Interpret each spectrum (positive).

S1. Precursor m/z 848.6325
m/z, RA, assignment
57.0340, 88, C3H5O+
59.0497, 999, C3H7O+
99.0804, 30, 
101.0964, 24, 
115.0756, 76, C6H11O2+
117.0911, 347, C6H13O2+
175.1329, 122, C9H19O3+
233.1749, 38, 
447.3460, 32, 
Assignment: [M+NH4]+ of C42H86O15, probably CC(O)COC(C)COC(C)COC(C)COC(C)COC(C)COC(C)COC(C)COC(C)COC(C)COC(C)COC(C)COC(C)COC(C)CO. Likely class: Organooxygen compounds. Elutes at 5.3 min.
Possible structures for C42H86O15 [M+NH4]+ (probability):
  CC(O)COC(C)COC(C)COC(C)COC(C)COC(C)COC(C)COC(C)COC(C)COC(C)COC(C)COC(C)COC(C)COC(C)CO, p=0.78
  something else, p=0.22

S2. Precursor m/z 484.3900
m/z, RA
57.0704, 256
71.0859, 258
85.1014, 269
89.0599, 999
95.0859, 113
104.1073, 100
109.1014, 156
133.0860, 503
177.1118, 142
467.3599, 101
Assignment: Fragments with one fitting formula: 109.1014 C8H13+, 104.1073 C5H14NO+, 95.0859 C7H11+, 89.0599 C4H9O2+, 85.1014 C6H13+, 71.0859 C5H11+, 57.0704 C4H9+. Tentative formulas, best first: C23H55N3O5P+ 0.18. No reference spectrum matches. Elutes at 5.2 min.

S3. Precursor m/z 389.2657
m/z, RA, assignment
69.0703, 161, C5H9+
81.0702, 227, C6H9+
95.0857, 223, C7H11+
107.0856, 162, C8H11+
109.1013, 185, C8H13+
135.1169, 160, C10H15+
149.0964, 274, C10H13O+
165.0912, 999, C10H13O2+
205.1227, 210, C13H17O2+ (loss of C11H20O2)
371.2982, 174, 
Assignment: Likely formula C24H36O4 ([M+H]+, ion C24H37O4+). Elutes at 5.2 min.
Possible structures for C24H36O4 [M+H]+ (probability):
  CC(=CCCC(C)CCCC1(C)CCc2c(C)c(O)c(C)c(C)c2O1)C(=O)O (in silico), p=0.11
  something else, p=0.89

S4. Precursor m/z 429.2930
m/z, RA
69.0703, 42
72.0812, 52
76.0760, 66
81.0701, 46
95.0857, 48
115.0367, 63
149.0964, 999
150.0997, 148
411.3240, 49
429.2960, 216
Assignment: Fragments with one fitting formula: 76.0760 C3H10NO+, 72.0812 C4H10N+. No confident formula. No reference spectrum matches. Elutes at 5.4 min.

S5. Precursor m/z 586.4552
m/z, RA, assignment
57.0704, 248, C4H9+
59.0497, 81, C3H7O+
71.0859, 203, C5H11+
85.1014, 192, C6H13+
89.0599, 999, C4H9O2+
133.0860, 534, C6H13O3+
177.1125, 153, C8H17O4+
180.1020, 181, C10H14NO2+
299.1385, 438, 
301.1545, 97, 
Assignment: Best ion formula, uncertain: C29H64NO10+. Likely class: Organooxygen compounds. Elutes at 5.3 min.

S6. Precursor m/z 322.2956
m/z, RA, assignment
57.0705, 290, C4H9+
69.0703, 123, C5H9+
71.0859, 270, C5H11+
81.0700, 167, C6H9+
85.1013, 173, C6H13+
89.0599, 917, 
95.0858, 160, C7H11+
109.1014, 130, C8H13+
133.0862, 204, 
151.0968, 999, C6H15O4+ (loss of C11H25N)
Assignment: Tentatively 2-[2-(2-undecoxyethoxy)ethoxy]ethanol, CCCCCCCCCCCOCCOCCOCCO or a related isomer (C17H36O4, [M+NH4]+). Likely class: Organooxygen compounds. Elutes at 5.4 min.
Possible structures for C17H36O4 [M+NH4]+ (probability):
  2-[2-(2-undecoxyethoxy)ethoxy]ethanol, CCCCCCCCCCCOCCOCCOCCO, p=0.69
  something else, p=0.31

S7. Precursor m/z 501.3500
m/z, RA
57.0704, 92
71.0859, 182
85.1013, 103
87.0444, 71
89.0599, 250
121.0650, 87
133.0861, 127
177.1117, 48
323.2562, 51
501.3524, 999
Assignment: Best ion formula, uncertain: C31H50O3P+. The call may need more than this one scan. Elutes at 5.3 min.

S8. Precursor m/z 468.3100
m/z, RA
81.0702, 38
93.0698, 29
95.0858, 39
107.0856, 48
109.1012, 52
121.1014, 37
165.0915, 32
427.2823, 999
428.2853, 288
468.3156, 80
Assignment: Fragments with one fitting formula: 109.1012 C8H13+. Tentative formulas, best first: C29H42NO4+ 0.32; C22H47NO7P+ 0.31. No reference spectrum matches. Elutes at 5.3 min.

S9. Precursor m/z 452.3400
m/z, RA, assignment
59.0497, 999, C3H7O+
75.0267, 431, 
81.0701, 587, C6H9+
95.0858, 522, C7H11+
107.0855, 424, C8H11+
109.1013, 794, C8H13+
121.1013, 459, C9H13+
162.0220, 592, 
357.2799, 722, C24H37O2+ (loss of C2H9NO3)
399.3264, 513, 
Assignment: Likely formula C26H42O5 ([M+NH4]+, ion C26H46NO5+). Likely class: Steroids and steroid derivatives. Elutes at 5.3 min.
Possible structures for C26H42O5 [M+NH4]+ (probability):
  CC(=O)OC1CC2CC(O)CCC2(C)C2CCC3(C)C(C(C)CCC(=O)O)CCC3C12, p=0.13
  CC(=O)OC1CC2C(CCC3CC(O)CCC32C)C2CCC(C(C)CCC(=O)O)C12C, p=0.07
  CC(=O)OC1CCC2(C)C3CCC4(C)C(C(C)CCC(=O)O)CCC4C3CCC2(O)C1, p=0.03
  something else, p=0.77

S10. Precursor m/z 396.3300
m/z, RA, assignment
57.0705, 232, C4H9+
71.0859, 265, C5H11+
81.0702, 248, C6H9+
85.1014, 293, C6H13+
89.0598, 999, C4H9O2+
95.0856, 342, C7H11+
109.1012, 258, C8H13+
133.0861, 463, C6H13O3+
135.0805, 496, C9H11O+
379.3077, 551, C20H43O6+ (loss of NH3)
Assignment: Likely formula C20H42O6 ([M+NH4]+, ion C20H46NO6+). Likely class: Organooxygen compounds. A better scan would help confirm this. Elutes at 5.2 min.
Possible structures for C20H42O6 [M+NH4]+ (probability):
  2-[2-[2-[2-(2-decoxyethoxy)ethoxy]ethoxy]ethoxy]ethanol, CCCCCCCCCCOCCOCCOCCOCCOCCO, p=0.12
  CCCCCCC(C)CCOCCOCCOCCOCCOCCO, p=0.03
  CCCCCCCC(C)COCCOCCOCCOCCOCCO, p=0.03
  something else, p=0.82

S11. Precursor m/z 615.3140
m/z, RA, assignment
148.0735, 282, C7H11NNaO+
202.0840, 999, C10H13NNaO2+
203.0873, 110, 
227.2009, 497, C14H27O2+
311.1364, 93, 
315.1674, 859, 
316.1713, 145, 
319.2245, 98, 
327.1679, 309, 
355.2639, 126, C24H35O2+
Assignment: Likely formula C33H44N4O6 ([M+Na]+, ion C33H44N4NaO6+). Elutes at 5.3 min.
Possible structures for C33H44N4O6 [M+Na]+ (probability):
  Urobilinogen, CCC1=C(C)C(Cc2[nH]c(Cc3[nH]c(CC4NC(=O)C(C)=C4CC)c(C)c3CCC(=O)O)c(CCC(=O)O)c2C)NC1=O, p=0.30
  something else, p=0.70

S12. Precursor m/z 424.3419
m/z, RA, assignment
75.0445, 286, C3H7O2+
81.0702, 376, C6H9+
95.0857, 337, C7H11+
107.0858, 233, C8H11+
109.1014, 352, C8H13+
121.1014, 350, C9H13+
135.1171, 244, C10H15+
149.0963, 371, C10H13O+
371.2948, 999, C25H39O2+ (loss of 2 H2O + NH3)
372.2988, 250, 
Assignment: [M+NH4]+ of C25H42O4; probably Methyl Deoxycholate, COC(=O)CCC(C)C1CCC2C3CCC4CC(O)CCC4(C)C3CC(O)C12C or a near isomer. Likely class: Steroids and steroid derivatives. Elutes at 5.4 min.
Possible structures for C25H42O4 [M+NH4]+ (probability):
  Methyl Deoxycholate, COC(=O)CCC(C)C1CCC2C3CCC4CC(O)CCC4(C)C3CC(O)C12C, p=0.35
  COC(=O)CCC(C)C1CCC2C3C(O)CC4CC(O)CCC4(C)C3CCC12C, p=0.08
  COC(=O)CCC(C)C1CCC2C3CC(O)C4CC(O)CCC4(C)C3CCC12C, p=0.04
  COC(=O)CCC(C)C1CCC2C3CCC4CC(O)CCC4(C)C3C(O)CC12C, p=0.03
  something else, p=0.50

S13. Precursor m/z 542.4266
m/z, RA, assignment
57.0705, 229, C4H9+
59.0497, 109, C3H7O+
59.0610, 106, 
71.0859, 212, C5H11+
85.1014, 200, C6H13+
89.0599, 999, C4H9O2+
101.0711, 120, 
109.1014, 103, C8H13+
133.0860, 522, C6H13O3+
177.1126, 198, C8H17O4+
Assignment: Tentatively CCCCCCCCCCCOCCOCCOCCOCCOCCOCCOCCOCCO or a related isomer (C27H56O9, [M+NH4]+). Likely class: Organooxygen compounds. Elutes at 5.4 min.
Possible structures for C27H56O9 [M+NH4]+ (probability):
  CCCCCCCCCCCOCCOCCOCCOCCOCCOCCOCCOCCO, p=0.42
  something else, p=0.58

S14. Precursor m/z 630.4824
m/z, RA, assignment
57.0705, 245, C4H9+
71.0860, 212, C5H11+
85.1015, 317, C6H13+
89.0600, 999, C4H9O2+
98.9844, 191, 
109.1014, 224, C8H13+
133.0862, 703, C6H13O3+
155.0861, 110, C12H11+
187.1118, 220, C13H15O+
315.1944, 248, C20H27O3+
Assignment: Likely formula C31H64O11 ([M+NH4]+, ion C31H68NO11+). A better scan would help confirm this. Elutes at 5.3 min.
Possible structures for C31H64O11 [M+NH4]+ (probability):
  CCCCCCCCCCCOCCOCCOCCOCCOCCOCCOCCOCCOCCOCCO, p=0.42
  something else, p=0.58

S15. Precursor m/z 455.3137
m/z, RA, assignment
57.0704, 104, C4H9+
59.0497, 58, C3H7O+
71.0859, 79, C5H11+
85.1014, 68, C6H13+
89.0599, 458, 
133.0861, 233, 
177.1125, 56, 
283.1747, 90, 
437.3494, 48, 
455.3155, 999, precursor
Assignment: Best ion formula, uncertain: C27H44NaO4+. Another ion of the same compound would help confirm this. Elutes at 5.4 min.

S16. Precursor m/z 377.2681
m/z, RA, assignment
81.0702, 44, C6H9+
95.0860, 43, C7H11+
151.0756, 999, C9H11O2+
152.0786, 79, 
177.0912, 47, C11H13O2+
191.1068, 358, C12H15O2+ (loss of C11H22O2)
192.1100, 43, 
205.1226, 74, C13H17O2+ (loss of C10H20O2)
359.2593, 69, C23H35O3+ (loss of H2O)
377.2662, 278, precursor
Assignment: Tentatively 9'-Carboxy-gamma-chromanol, Cc1c(O)cc2c(c1C)OC(C)(CCCC(C)CCCC(C)C(=O)O)CC2 (C23H36O4, [M+H]+). Likely class: Benzopyrans. Elutes at 5.4 min.
Possible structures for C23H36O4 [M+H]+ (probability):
  9'-Carboxy-gamma-chromanol, Cc1c(O)cc2c(c1C)OC(C)(CCCC(C)CCCC(C)C(=O)O)CC2, p=0.69
  something else, p=0.31

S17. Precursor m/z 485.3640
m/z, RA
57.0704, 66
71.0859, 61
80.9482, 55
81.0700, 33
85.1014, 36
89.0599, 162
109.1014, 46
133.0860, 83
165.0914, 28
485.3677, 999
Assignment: Fragments with one fitting formula: 109.1014 C8H13+, 89.0599 C4H9O2+, 85.1014 C6H13+, 81.0700 C6H9+, 71.0859 C5H11+, 57.0704 C4H9+. No confident formula. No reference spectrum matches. Elutes at 5.4 min.

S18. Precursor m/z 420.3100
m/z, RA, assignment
69.0703, 586, C5H9+
71.0859, 805, C5H11+
81.0701, 761, C6H9+
95.0856, 788, C7H11+
109.1012, 927, C8H13+
146.9819, 589, 
147.1169, 775, C11H15+
325.2527, 644, C23H33O+ (loss of C2H9NO3)
371.2585, 999, C24H35O3+ (loss of CH7NO)
383.3306, 630, 
Assignment: Likely formula C25H38O4 ([M+NH4]+, ion C25H42NO4+). Likely class: Steroids and steroid derivatives. Elutes at 5.3 min.

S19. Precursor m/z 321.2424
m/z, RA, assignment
69.0703, 50, C5H9+
81.0700, 61, C6H9+
95.0856, 78, C7H11+
121.1015, 47, C9H13+
123.0805, 189, C8H11O+ (loss of C12H22O2)
179.1432, 456, C12H19O+ (loss of C8H14O2)
180.1464, 58, 
265.1796, 163, C16H25O3+ (loss of C4H8)
303.2314, 72, C20H31O2+ (loss of H2O)
321.2424, 999, precursor
Assignment: Tentatively the lipid FA 20:4;O (C20H32O3, [M+H]+). Elutes at 5.2 min.

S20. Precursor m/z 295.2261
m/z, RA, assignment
67.0546, 406, C5H7+
69.0703, 375, C5H9+
81.0701, 496, C6H9+
93.0700, 446, C7H9+
95.0856, 357, C7H11+
107.0855, 356, C8H11+ (loss of C10H20O3)
109.1013, 350, C8H13+ (loss of C10H18O3)
135.1169, 273, C10H15+ (loss of C8H16O3)
151.1119, 650, C10H15O+ (loss of C8H16O2)
277.2159, 999, C18H29O2+ (loss of H2O)
Assignment: Likely formula C18H30O3 ([M+H]+, ion C18H31O3+). Likely class: Fatty Acyls. Elutes at 5.3 min.

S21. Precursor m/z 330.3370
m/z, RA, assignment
81.0701, 55, C6H9+
88.0759, 70, C4H10NO+
95.0856, 67, C7H11+
98.9841, 44, 
106.0865, 62, C4H12NO2+
109.1010, 50, C8H13+
121.1010, 41, C9H13+
275.1641, 43, 
312.3263, 38, C20H42NO+ (loss of H2O)
330.3367, 999, precursor
Assignment: Best ion formula, uncertain: C20H44NO2+. Elutes at 5.2 min.
Possible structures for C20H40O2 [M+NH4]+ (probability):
  eicosanoate, CCCCCCCCCCCCCCCCCCCC(=O)O, p=0.30
  something else, p=0.70

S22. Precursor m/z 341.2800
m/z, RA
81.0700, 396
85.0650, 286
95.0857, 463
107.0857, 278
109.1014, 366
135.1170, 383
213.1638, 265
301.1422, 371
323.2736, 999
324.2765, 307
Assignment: Fragments with one fitting formula: 135.1170 C10H15+, 109.1014 C8H13+, 107.0857 C8H11+, 95.0857 C7H11+, 81.0700 C6H9+. No confident formula. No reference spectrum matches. Elutes at 5.4 min.

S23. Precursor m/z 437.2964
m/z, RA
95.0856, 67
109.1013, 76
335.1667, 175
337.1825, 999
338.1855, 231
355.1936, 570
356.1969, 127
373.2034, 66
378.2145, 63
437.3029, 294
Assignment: Fragments with one fitting formula: 109.1013 C8H13+, 95.0856 C7H11+. No confident formula. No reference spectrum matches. Elutes at 5.4 min.

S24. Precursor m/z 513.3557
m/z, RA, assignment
89.0599, 31, 
109.1016, 26, C8H13+
329.2465, 23, C22H33O2+ (loss of C10H16O3)
345.2406, 23, C22H33O3+ (loss of C10H16O2)
361.2358, 67, C22H33O4+ (loss of C10H16O)
427.2842, 25, C27H39O4+ (loss of C5H10O)
477.3346, 61, C32H45O3+ (loss of 2 H2O)
495.3452, 199, C32H47O4+ (loss of H2O)
496.3494, 70, 
513.3568, 999, precursor
Assignment: Best ion formula, uncertain: C32H49O5+. A better scan would help confirm this. Elutes at 5.2 min.

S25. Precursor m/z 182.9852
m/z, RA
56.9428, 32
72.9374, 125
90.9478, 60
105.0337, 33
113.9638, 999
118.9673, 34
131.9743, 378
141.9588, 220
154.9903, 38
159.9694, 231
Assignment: Likely inorganic or metal-containing ion. Elutes at 5.3 min.

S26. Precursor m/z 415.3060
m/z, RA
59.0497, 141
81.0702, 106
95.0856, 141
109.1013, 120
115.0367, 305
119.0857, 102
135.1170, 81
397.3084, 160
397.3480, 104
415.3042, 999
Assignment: Fragments with one fitting formula: 135.1170 C10H15+, 119.0857 C9H11+, 109.1013 C8H13+, 95.0856 C7H11+, 81.0702 C6H9+, 59.0497 C3H7O+. No confident formula. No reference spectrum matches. Elutes at 5.2 min.

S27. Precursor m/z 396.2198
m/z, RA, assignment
86.0966, 254, C5H12N+
132.1020, 181, C6H14NO2+
173.0961, 60, C12H13O+
285.1848, 92, C19H25O2+ (loss of C2H9NO2S)
335.1668, 258, C19H27O3S+ (loss of C2H7NO)
337.1824, 999, C19H29O3S+ (loss of C2H5NO)
338.1855, 235, 
355.1936, 487, C19H31O4S+ (loss of C2H3N)
356.1969, 114, 
378.2094, 77, C21H32NO3S+ (loss of H2O)
Assignment: Best ion formula, uncertain: C21H34NO4S+. A better scan would help confirm this. Elutes at 5.4 min.

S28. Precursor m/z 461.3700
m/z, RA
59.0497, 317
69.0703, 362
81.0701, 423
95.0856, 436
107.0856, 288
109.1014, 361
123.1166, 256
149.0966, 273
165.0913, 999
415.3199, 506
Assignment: Fragments with one fitting formula: 149.0966 C10H13O+, 123.1166 C9H15+, 109.1014 C8H13+, 107.0856 C8H11+, 95.0856 C7H11+, 81.0701 C6H9+, 69.0703 C5H9+, 59.0497 C3H7O+. No confident formula. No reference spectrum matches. Elutes at 5.4 min.

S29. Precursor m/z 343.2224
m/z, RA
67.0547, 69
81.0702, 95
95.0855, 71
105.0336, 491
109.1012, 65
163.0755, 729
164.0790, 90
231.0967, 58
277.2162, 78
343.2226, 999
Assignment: Fragments with one fitting formula: 109.1012 C8H13+, 95.0855 C7H11+, 81.0702 C6H9+, 67.0547 C5H7+. Tentative formulas, best first: C17H31N2O5+ 0.44. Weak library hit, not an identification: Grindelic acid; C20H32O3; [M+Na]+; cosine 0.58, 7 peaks. Elutes at 5.3 min.

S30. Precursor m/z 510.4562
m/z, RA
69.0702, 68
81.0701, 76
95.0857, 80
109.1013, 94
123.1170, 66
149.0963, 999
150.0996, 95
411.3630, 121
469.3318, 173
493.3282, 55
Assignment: Fragments with one fitting formula: 123.1170 C9H15+, 109.1013 C8H13+, 95.0857 C7H11+, 81.0701 C6H9+, 69.0702 C5H9+. No confident formula. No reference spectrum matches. Elutes at 5.3 min.

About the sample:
Sample origin: Rattus norvegicus
Instrument: Q Exactive
Material: feces
Data set: ONR RatStudy
